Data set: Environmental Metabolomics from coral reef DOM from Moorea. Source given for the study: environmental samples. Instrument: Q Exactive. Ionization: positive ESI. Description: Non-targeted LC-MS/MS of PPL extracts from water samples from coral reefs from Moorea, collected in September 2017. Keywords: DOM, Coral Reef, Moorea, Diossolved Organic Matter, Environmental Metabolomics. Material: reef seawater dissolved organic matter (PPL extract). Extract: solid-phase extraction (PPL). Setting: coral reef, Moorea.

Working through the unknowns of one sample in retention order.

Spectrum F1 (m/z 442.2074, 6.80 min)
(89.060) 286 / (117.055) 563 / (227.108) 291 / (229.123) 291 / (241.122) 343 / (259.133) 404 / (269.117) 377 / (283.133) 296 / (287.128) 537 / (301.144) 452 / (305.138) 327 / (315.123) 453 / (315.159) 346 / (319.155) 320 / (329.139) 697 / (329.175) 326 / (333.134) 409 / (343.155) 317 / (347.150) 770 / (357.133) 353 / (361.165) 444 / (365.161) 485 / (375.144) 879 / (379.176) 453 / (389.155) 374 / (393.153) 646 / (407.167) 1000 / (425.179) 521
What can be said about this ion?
C21H32NO9+; most likely C21H28O9 as [M+NH4]+. No structure assigned.

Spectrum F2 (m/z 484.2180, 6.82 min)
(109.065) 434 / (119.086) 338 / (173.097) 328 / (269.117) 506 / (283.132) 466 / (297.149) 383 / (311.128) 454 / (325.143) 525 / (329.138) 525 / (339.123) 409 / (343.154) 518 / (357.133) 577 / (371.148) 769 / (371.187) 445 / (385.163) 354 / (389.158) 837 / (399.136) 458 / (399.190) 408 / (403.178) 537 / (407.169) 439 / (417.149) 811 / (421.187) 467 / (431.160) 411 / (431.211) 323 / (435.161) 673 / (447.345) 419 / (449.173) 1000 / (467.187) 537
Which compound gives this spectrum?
Composition C23H34NO10+; not identified further. A better scan would help confirm this.

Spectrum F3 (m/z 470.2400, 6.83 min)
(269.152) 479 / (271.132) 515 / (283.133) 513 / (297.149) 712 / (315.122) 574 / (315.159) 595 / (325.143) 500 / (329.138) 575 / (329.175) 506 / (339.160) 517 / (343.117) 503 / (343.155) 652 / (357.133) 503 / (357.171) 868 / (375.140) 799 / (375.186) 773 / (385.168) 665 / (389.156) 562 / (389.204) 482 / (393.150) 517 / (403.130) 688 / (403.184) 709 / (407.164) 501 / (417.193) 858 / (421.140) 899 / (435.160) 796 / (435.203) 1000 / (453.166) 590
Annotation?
Losses from the precursor: H2O + NH3 to 435.203. Composition C23H36NO9+; not identified further.

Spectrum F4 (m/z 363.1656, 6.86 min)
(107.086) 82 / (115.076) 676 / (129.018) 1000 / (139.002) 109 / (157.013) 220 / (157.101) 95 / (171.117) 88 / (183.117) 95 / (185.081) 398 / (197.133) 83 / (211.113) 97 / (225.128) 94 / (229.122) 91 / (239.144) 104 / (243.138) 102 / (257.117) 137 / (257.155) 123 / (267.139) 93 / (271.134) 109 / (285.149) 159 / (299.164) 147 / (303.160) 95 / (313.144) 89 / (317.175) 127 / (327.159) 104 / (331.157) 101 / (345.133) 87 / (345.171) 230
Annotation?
C16H27O9+; most likely C16H26O9 as [M+H]+. No structure assigned. Class: Carboxylic acids and derivatives. A better scan would help confirm this.

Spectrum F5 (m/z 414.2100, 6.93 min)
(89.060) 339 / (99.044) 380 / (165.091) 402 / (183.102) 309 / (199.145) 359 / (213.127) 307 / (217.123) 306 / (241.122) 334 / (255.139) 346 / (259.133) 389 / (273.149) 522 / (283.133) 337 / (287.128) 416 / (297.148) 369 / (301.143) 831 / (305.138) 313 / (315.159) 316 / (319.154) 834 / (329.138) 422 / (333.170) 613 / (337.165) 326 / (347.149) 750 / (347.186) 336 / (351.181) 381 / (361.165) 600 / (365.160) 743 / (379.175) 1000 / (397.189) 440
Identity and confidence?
Small ions: 165.091 C10H13O2+, 99.044 C5H7O2+, 89.060 C4H9O2+.

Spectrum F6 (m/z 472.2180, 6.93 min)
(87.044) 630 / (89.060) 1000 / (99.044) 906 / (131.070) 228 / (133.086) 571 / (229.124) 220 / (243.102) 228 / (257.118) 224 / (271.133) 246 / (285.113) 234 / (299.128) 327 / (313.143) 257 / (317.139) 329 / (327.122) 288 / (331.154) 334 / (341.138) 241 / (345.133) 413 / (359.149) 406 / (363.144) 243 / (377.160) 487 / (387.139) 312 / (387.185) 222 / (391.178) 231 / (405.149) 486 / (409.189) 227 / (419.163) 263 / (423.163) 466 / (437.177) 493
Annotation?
C22H34NO10+; most likely C22H30O10 as [M+NH4]+. No structure assigned.

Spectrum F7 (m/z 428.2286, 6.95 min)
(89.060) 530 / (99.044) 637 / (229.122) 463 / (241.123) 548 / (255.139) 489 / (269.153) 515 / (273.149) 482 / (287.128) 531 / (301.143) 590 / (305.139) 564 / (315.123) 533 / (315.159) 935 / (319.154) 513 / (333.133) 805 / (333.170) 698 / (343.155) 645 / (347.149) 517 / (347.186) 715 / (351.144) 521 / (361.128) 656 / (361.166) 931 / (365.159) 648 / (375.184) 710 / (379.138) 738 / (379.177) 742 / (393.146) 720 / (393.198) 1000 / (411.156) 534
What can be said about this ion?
C21H34NO8+; most likely C21H30O8 as [M+NH4]+. No structure assigned. A better scan would help confirm this.

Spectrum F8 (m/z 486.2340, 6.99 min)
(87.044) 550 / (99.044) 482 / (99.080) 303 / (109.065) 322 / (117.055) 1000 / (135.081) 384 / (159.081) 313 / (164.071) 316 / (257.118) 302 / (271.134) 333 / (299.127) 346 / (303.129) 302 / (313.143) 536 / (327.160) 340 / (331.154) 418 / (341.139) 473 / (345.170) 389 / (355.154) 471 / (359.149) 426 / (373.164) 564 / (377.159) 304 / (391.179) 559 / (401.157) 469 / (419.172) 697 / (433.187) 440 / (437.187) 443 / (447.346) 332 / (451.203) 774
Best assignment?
Composition C23H36NO10+; not identified further. A better scan would help confirm this.

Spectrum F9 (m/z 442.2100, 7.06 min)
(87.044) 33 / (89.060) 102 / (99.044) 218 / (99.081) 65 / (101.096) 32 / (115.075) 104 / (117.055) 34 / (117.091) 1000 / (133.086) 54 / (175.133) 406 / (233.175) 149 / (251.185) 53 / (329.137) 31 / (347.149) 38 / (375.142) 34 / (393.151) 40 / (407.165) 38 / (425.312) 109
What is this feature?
Ion formula probably C21H32NO9+.

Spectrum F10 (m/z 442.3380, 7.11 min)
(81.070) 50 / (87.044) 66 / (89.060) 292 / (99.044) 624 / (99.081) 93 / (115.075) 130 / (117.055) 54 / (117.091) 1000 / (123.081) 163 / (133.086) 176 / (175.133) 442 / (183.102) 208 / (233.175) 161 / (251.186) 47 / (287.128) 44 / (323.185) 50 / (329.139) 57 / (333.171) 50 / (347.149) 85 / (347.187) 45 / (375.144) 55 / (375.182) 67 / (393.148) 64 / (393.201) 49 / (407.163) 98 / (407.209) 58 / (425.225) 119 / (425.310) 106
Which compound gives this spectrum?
[M+NH4]+ of C21H44O8; a weak lead is PPG (7), CC(O)COC(C)COC(C)COC(C)COC(C)COC(C)COC(C)CO or something close to it.
Possible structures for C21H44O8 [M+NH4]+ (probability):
  PPG (7), CC(O)COC(C)COC(C)COC(C)COC(C)COC(C)COC(C)CO 0.08
  OCCCOCCCOCCCOCCCOCCCOCCCOCCCO 0.03
  something else 0.89

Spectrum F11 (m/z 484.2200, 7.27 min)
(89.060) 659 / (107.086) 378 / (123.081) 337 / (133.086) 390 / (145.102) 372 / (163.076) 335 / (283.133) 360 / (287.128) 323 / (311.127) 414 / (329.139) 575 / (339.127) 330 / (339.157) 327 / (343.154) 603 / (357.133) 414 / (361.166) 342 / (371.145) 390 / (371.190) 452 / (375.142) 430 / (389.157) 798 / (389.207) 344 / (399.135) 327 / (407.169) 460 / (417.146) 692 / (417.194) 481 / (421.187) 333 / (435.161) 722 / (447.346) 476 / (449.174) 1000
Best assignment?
C23H34NO10+; most likely C23H30O10 as [M+NH4]+. No structure assigned.

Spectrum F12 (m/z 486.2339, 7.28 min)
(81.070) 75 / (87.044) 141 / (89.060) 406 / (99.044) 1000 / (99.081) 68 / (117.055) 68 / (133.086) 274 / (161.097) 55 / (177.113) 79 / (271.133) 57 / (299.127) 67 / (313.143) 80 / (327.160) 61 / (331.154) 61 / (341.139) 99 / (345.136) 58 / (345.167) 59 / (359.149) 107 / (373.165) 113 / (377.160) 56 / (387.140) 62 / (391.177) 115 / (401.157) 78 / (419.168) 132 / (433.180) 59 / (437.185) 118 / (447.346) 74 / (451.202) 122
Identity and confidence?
C23H36NO10+; most likely C23H32O10 as [M+NH4]+. No structure assigned.

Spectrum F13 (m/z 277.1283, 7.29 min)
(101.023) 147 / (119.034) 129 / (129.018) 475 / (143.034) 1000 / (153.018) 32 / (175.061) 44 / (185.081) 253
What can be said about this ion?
Tentatively CCCCOC(=O)CC(O)(CC(=O)OC)C(=O)OC (C12H20O7, [M+H]+). Class: Carboxylic acids and derivatives.
Possible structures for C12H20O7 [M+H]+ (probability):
  CCCCOC(=O)CC(O)(CC(=O)OC)C(=O)OC 0.50
  something else 0.50

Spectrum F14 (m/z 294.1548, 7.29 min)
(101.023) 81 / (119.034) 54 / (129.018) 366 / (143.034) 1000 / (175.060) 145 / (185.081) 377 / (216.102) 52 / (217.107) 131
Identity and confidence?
Tentatively CCCCOC(=O)CC(O)(CC(=O)OC)C(=O)OC (C12H20O7, [M+NH4]+). Class: Carboxylic acids and derivatives.
Possible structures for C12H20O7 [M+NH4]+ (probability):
  CCCCOC(=O)CC(O)(CC(=O)OC)C(=O)OC 0.64
  something else 0.36

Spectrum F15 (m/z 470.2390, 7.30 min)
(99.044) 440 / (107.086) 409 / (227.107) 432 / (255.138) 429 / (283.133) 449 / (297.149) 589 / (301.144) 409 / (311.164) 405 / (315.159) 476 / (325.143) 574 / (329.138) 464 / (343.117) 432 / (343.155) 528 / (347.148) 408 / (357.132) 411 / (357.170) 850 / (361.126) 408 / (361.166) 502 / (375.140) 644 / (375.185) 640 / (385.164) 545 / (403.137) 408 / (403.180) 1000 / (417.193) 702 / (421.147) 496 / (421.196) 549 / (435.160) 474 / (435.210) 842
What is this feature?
C23H36NO9+; most likely C23H32O9 as [M+NH4]+. No structure assigned.

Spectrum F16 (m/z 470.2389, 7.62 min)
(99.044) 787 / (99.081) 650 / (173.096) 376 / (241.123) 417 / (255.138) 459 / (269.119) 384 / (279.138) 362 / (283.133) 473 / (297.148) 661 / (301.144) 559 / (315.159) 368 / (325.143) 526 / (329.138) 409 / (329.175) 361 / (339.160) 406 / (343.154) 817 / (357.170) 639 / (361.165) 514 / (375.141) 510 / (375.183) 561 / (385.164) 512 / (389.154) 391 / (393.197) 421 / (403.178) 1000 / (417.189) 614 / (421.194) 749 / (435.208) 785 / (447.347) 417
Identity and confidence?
C23H36NO9+; most likely C23H32O9 as [M+NH4]+. No structure assigned.

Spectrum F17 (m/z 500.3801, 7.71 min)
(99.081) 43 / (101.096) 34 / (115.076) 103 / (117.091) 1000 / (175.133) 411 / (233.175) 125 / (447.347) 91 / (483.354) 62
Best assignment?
[M+NH4]+ of C24H50O9, probably PPG (8), CC(O)COC(C)COC(C)COC(C)COC(C)COC(C)COC(C)COC(C)CO.
Possible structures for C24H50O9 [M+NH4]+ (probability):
  PPG (8), CC(O)COC(C)COC(C)COC(C)COC(C)COC(C)COC(C)COC(C)CO 0.75
  OCCCOCCCOCCCOCCCOCCCOCCCOCCCOCCCO 0.05
  CC(O)COC(C)COC(C)COC(C)COCC(C)OCC(C)OCC(C)OCC(C)O 0.04
  something else 0.16

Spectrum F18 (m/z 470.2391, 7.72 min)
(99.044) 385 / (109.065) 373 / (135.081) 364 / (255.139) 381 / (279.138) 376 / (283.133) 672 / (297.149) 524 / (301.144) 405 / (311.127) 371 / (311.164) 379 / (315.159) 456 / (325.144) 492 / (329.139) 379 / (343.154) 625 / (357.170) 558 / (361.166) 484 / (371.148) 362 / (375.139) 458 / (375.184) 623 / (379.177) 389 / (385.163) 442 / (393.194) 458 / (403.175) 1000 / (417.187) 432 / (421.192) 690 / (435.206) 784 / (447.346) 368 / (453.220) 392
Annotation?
Composition C23H36NO9+; not identified further.

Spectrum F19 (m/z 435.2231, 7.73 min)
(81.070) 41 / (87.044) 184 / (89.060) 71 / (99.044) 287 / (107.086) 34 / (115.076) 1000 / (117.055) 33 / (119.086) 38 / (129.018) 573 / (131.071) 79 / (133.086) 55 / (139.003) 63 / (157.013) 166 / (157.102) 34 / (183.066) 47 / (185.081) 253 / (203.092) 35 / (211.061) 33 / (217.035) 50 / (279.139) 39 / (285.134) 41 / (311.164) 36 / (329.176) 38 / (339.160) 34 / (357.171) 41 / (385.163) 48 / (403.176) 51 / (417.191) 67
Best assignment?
C20H35O10+; most likely C20H34O10 as [M+H]+. No structure assigned. A better scan would help confirm this.
